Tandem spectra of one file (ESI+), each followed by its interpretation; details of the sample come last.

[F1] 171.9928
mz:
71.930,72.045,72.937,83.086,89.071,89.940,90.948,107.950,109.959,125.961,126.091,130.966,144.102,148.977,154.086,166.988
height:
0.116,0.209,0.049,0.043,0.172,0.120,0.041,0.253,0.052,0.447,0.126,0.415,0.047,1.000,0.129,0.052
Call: Likely iron adduct ion: FeC4H8N2O2+. Observed at 1.0 min.

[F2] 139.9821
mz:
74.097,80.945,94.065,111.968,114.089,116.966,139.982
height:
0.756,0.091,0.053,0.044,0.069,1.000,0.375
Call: Likely inorganic or metal-containing ion. Observed at 1.0 min.

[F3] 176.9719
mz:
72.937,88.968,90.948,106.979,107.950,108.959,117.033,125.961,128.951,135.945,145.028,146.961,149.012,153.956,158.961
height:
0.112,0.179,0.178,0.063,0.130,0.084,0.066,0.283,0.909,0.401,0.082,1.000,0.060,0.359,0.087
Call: Likely inorganic or metal-containing ion. Observed at 1.0 min.

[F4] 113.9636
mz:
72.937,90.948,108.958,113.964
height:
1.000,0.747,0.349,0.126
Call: Likely iron adduct ion: FeC2H4NO+. Observed at 1.1 min.

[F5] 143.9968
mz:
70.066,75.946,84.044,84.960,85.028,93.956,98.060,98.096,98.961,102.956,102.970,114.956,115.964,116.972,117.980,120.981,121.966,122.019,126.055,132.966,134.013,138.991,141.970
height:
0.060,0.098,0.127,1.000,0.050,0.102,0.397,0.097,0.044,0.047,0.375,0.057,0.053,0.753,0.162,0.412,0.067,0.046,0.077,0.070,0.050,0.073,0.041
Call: Likely calcium adduct ion: CaC4H5N2Na+. A better scan would help confirm this. Observed at 1.0 min.

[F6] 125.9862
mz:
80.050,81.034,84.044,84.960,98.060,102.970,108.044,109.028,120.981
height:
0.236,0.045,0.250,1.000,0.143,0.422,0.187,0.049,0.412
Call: Likely calcium adduct ion: CaC3H4NO2+. Observed at 1.2 min.

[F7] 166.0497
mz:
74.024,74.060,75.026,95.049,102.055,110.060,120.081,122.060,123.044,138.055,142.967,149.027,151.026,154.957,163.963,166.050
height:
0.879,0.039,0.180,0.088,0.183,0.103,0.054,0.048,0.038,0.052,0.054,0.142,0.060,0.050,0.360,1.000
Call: Ion C8H8NO3+, likely [M+H]+ of C8H7NO3; structure open. Observed at 1.1 min.
Chance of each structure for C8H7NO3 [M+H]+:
  5-methoxy-3H-1,3-benzoxazol-2-one, COc1ccc2oc(=O)[nH]c2c1, p=6%
  Coixol, COc1ccc2nc(O)oc2c1, p=5%
  something else, p=89%

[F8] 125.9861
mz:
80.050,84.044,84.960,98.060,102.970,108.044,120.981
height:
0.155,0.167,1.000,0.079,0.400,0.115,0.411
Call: Likely calcium adduct ion: CaC3H4NO2+. Observed at 1.0 min.

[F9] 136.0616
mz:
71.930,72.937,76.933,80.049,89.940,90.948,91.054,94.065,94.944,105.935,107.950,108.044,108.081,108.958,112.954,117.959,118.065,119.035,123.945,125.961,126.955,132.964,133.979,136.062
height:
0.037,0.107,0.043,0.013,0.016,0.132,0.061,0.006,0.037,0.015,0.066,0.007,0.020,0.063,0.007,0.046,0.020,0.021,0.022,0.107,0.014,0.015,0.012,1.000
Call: Mass differences fit NH3 to 119.035. Best ion formula, uncertain: C5H6N5+. Observed at 1.1 min.

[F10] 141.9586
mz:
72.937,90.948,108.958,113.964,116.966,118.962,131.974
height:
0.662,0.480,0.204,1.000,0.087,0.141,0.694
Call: Likely inorganic or metal-containing ion. Observed at 1.2 min.

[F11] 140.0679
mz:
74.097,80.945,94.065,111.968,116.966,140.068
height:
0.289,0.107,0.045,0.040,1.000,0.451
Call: Likely inorganic or metal-containing ion. A better scan would help confirm this. Observed at 1.0 min.

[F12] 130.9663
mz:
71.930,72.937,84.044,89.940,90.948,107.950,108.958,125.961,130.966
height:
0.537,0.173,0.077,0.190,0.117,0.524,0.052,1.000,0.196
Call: Likely inorganic or metal-containing ion. Observed at 1.2 min.

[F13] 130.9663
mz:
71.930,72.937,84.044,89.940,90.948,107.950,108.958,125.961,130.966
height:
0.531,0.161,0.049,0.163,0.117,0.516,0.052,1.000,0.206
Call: Likely inorganic or metal-containing ion. Observed at 1.0 min.

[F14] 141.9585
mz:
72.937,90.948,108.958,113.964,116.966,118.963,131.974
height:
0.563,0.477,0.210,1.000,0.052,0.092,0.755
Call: Likely inorganic or metal-containing ion. Observed at 1.0 min.

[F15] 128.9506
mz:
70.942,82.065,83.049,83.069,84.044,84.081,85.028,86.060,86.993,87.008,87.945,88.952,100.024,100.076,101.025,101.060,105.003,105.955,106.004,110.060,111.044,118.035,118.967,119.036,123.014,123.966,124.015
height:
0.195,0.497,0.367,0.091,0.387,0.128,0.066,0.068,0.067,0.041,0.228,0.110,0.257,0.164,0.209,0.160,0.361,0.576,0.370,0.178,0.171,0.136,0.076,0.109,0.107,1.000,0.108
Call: Unassigned. Observed at 1.0 min.

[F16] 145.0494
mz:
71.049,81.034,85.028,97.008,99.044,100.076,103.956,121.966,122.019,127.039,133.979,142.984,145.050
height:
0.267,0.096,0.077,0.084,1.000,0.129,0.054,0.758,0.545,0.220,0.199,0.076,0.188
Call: Mass differences fit H2O to 127.039, CH2O2 to 99.044, C2H2O3 to 71.049. The ion is C6H9O4+. A better scan would help confirm this. Observed at 1.1 min.

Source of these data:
MS platform: Q Exactive
This injection: run type: blank; method: Scherzo column, positive ESI, Q Exactive
Project: Tomato Endophyte Positive Mode
Tags: Tomato, Endophyte
Repository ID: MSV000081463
